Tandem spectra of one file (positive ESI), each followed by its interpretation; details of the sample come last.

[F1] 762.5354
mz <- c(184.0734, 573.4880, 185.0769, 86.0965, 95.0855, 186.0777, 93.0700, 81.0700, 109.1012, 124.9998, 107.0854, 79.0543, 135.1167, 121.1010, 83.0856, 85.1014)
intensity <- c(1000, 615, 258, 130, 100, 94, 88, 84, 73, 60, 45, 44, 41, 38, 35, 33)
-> By mass alone: 109.1012 C8H13+, 95.0855 C7H11+, 93.0700 C7H9+, 86.0965 C5H12N+, 81.0700 C6H9+. Retention time: 5.3 min.

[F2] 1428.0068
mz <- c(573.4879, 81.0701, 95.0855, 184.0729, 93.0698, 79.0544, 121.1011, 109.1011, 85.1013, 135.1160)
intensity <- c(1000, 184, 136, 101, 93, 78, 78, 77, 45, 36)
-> Composition C78H145N2O16P2+; not identified further. Another ion of the same compound would help confirm this. Some main peaks are unassigned, so the spectrum may be mixed. Retention time: 5.6 min.

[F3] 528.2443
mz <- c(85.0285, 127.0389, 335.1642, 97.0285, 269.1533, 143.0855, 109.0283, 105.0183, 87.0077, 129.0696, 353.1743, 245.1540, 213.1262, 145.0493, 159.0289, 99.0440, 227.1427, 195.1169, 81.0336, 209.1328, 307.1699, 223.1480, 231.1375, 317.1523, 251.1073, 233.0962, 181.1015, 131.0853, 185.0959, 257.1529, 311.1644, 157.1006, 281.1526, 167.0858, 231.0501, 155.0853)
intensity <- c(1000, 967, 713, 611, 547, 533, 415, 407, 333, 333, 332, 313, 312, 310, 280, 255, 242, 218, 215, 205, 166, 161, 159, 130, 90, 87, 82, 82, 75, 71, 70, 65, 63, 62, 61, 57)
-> Best ion formula, uncertain: C25H38NO11+. Estimated probability 0.83. Retention time: 3.7 min.
Peaks: m/z 353.1743 C22H25O4+; m/z 335.1642 C22H23O3+; m/z 281.1526 C19H21O2+; m/z 269.1533 C18H21O2+; m/z 257.1529 C17H21O2+; m/z 251.1073 C17H15O2+; m/z 245.1540 C16H21O2+; m/z 233.0962 C17H13O+; m/z 231.1375 C15H19O2+; m/z 231.0501 C9H11O7+; m/z 227.1427 C16H19O+; m/z 223.1480 C17H19+; m/z 209.1328 C16H17+; m/z 195.1169 C15H15+; m/z 185.0959 C13H13O+; m/z 181.1015 C14H13+; m/z 167.0858 C13H11+; m/z 159.0289 C6H7O5+; m/z 157.1006 C12H13+; m/z 155.0853 C12H11+; m/z 145.0493 C6H9O4+; m/z 143.0855 C11H11+; m/z 131.0853 C10H11+; m/z 129.0696 C10H9+; m/z 127.0389 C6H7O3+; m/z 109.0283 C6H5O2+; m/z 105.0183 C3H5O4+; m/z 99.0440 C5H7O2+; m/z 97.0285 C5H5O2+; m/z 87.0077 C3H3O3+; m/z 85.0285 C4H5O2+; m/z 81.0336 C5H5O+

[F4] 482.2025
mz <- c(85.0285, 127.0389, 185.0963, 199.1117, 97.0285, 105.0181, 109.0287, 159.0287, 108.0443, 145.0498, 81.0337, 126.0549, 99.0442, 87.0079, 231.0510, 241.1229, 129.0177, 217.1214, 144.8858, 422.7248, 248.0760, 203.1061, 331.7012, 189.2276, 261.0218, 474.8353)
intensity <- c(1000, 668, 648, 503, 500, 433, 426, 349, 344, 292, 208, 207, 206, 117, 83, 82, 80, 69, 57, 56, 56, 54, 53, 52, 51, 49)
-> Ranked ion formulas (unconfirmed): C23H32NO10+ 0.86. If right, neutral C23H28O10, [M+NH4]+. Under C23H32NO10+: peaks explained: 248.0760 C9H14NO7+, 241.1229 C16H17O2+, 217.1214 C14H17O2+, 203.1061 C13H15O2+, 199.1117 C14H15O+, 185.0963 C13H13O+, 159.0287 C6H7O5+, 145.0498 C6H9O4+, 129.0177 C5H5O4+, 127.0389 C6H7O3+, 109.0287 C6H5O2+, 105.0181 C3H5O4+, 99.0442 C5H7O2+, 97.0285 C5H5O2+, 87.0079 C3H3O3+, 85.0285 C4H5O2+, 81.0337 C5H5O+. Retention time: 4.0 min.

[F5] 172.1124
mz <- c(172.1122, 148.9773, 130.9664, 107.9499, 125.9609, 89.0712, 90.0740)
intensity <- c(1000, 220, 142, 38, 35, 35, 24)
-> Reads as inorganic or metal-containing ion. Estimated probability 0.80. Retention time: 2.7 min.

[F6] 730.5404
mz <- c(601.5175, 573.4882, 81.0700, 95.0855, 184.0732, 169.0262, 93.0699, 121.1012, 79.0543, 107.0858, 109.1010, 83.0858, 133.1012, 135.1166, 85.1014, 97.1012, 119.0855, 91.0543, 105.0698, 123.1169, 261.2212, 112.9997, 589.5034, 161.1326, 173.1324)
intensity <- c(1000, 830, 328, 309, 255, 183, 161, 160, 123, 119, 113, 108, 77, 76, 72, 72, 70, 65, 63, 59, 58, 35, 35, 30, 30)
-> Best ion formula, uncertain: C40H77NO8P+. Estimated probability 0.55. Retention time: 5.2 min.
Peaks: m/z 601.5175 C39H69O4+; m/z 573.4882 C37H65O4+; m/z 261.2212 C18H29O+; m/z 184.0732 C5H15NO4P+; m/z 169.0262 C4H10O5P+; m/z 135.1166 C10H15+; m/z 133.1012 C10H13+; m/z 123.1169 C9H15+; m/z 121.1012 C9H13+; m/z 119.0855 C9H11+; m/z 109.1010 C8H13+; m/z 107.0858 C8H11+; m/z 105.0698 C8H9+; m/z 97.1012 C7H13+; m/z 95.0855 C7H11+; m/z 93.0699 C7H9+; m/z 91.0543 C7H7+; m/z 85.1014 C6H13+; m/z 83.0858 C6H11+; m/z 81.0700 C6H9+; m/z 79.0543 C6H7+

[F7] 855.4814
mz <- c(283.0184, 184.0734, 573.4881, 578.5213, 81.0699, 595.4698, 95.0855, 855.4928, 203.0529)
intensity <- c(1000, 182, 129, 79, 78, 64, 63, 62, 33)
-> By mass alone: 95.0855 C7H11+, 81.0699 C6H9+. Retention time: 5.3 min.

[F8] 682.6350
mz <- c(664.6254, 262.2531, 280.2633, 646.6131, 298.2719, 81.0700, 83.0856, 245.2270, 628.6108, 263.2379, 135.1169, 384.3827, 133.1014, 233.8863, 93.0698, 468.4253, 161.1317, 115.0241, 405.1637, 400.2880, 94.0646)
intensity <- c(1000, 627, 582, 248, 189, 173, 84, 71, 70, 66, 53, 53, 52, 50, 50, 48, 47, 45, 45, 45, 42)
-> C42H84NO5+; most likely C42H83NO5 as [M+H]+. No structure assigned. Estimated probability 0.96. Retention time: 7.5 min.
Peaks: m/z 664.6254 C42H82NO4+ loss of H2O; m/z 646.6131 C42H80NO3+ loss of 2 H2O; m/z 384.3827 C24H50NO2+; m/z 280.2633 C18H34NO+; m/z 263.2379 C18H31O+; m/z 262.2531 C18H32N+; m/z 245.2270 C18H29+; m/z 161.1317 C12H17+; m/z 135.1169 C10H15+; m/z 133.1014 C10H13+; m/z 94.0646 C6H8N+; m/z 93.0698 C7H9+; m/z 83.0856 C6H11+; m/z 81.0700 C6H9+

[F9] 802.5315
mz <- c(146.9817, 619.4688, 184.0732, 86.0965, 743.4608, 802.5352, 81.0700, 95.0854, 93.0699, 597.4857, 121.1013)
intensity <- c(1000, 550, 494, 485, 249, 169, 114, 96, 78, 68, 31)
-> Composition C44H78NNaO8P+; not identified further. Likely class: Glycerophospholipids. Estimated probability 0.97. Retention time: 5.3 min.
Peaks: m/z 802.5352 C44H78NNaO8P+ (precursor); m/z 743.4608 C41H69NaO8P+ loss of C3H9N; m/z 146.9817 C2H5NaO4P+; m/z 95.0854 C7H11+; m/z 93.0699 C7H9+; m/z 86.0965 C5H12N+; m/z 81.0700 C6H9+

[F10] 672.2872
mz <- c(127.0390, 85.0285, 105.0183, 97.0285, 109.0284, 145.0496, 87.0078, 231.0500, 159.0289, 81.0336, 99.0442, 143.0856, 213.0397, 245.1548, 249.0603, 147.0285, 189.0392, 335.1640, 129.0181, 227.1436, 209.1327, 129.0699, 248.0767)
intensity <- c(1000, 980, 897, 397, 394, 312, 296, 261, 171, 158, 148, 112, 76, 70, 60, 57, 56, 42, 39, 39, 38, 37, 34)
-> C31H46NO15+; most likely C31H42O15 as [M+NH4]+. No structure assigned. Estimated probability 0.76. Retention time: 4.0 min.
Peaks: m/z 335.1640 C22H23O3+; m/z 249.0603 C9H13O8+; m/z 231.0500 C9H11O7+; m/z 213.0397 C9H9O6+; m/z 189.0392 C7H9O6+; m/z 159.0289 C6H7O5+; m/z 147.0285 C5H7O5+; m/z 145.0496 C6H9O4+; m/z 143.0856 C11H11+; m/z 127.0390 C6H7O3+; m/z 109.0284 C6H5O2+; m/z 105.0183 C3H5O4+; m/z 99.0442 C5H7O2+; m/z 97.0285 C5H5O2+; m/z 87.0078 C3H3O3+; m/z 85.0285 C4H5O2+; m/z 81.0336 C5H5O+

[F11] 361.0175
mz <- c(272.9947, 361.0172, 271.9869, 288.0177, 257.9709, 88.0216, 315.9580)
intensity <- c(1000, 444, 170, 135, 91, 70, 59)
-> Ranked ion formulas (unconfirmed): C12H13N2O7S2+ 0.14. Retention time: 2.7 min.

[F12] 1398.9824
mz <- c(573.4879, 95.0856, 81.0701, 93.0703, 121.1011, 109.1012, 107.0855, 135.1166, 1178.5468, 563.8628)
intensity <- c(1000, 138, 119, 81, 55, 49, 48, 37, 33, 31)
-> By mass alone: 121.1011 C9H13+, 95.0856 C7H11+, 93.0703 C7H9+, 81.0701 C6H9+. Retention time: 5.6 min.

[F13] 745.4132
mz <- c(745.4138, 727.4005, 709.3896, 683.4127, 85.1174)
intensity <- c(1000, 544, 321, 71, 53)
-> Best ion formula, uncertain: C39H62NaO12+. This scan alone may not settle the call. Estimated probability 0.75. Retention time: 4.1 min.
Peaks: m/z 745.4138 C39H62NaO12+ (precursor); m/z 727.4005 C39H60NaO11+ loss of H2O; m/z 683.4127 C38H60NaO9+ loss of CH2O3

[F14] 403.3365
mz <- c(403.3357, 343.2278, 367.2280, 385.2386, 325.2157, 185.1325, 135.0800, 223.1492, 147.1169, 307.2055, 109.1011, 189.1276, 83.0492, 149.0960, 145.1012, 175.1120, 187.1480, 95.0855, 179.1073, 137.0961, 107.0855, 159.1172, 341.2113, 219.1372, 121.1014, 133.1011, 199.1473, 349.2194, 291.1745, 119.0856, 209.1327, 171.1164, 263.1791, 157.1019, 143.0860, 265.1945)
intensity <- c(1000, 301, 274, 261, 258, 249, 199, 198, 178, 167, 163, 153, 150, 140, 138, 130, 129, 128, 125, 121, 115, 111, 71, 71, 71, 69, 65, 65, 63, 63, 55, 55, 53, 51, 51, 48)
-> By mass alone: 171.1164 C13H15+, 159.1172 C12H15+, 149.0960 C10H13O+, 147.1169 C11H15+, 145.1012 C11H13+, 143.0860 C11H11+, 137.0961 C9H13O+, 133.1011 C10H13+, 121.1014 C9H13+, 119.0856 C9H11+, 109.1011 C8H13+, 107.0855 C8H11+, 95.0855 C7H11+, 83.0492 C5H7O+. Retention time: 4.2 min.

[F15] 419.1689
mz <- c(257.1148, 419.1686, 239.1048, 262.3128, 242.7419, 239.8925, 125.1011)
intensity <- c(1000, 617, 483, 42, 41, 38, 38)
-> Best ion formula, uncertain: C20H28NaO8+. Estimated probability 0.71. Retention time: 3.0 min.
Ranked candidates for C20H28O8 [M+Na]+: Pteroside P, Cc1c(CCOC2OC(CO)C(O)C(O)C2O)c(CO)cc2c1C(=O)C(C)C2 (0.09); Cc1c(O)c2c(c(C)c1CCOC1OC(CO)C(O)C(O)C1O)C(=O)C(C)C2 (0.03); none of these (0.88)
Peaks: m/z 419.1686 C20H28NaO8+ (precursor); m/z 257.1148 C14H18NaO3+; m/z 239.1048 C14H16NaO2+

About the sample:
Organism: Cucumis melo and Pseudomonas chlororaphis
Acquired on: Q Exactive
Preparation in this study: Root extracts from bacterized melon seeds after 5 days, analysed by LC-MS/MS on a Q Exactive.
Strain: FZB42
Material: seed root
Setting: root position: mitad
Time: 5 days
Title: Bacterized roots 3
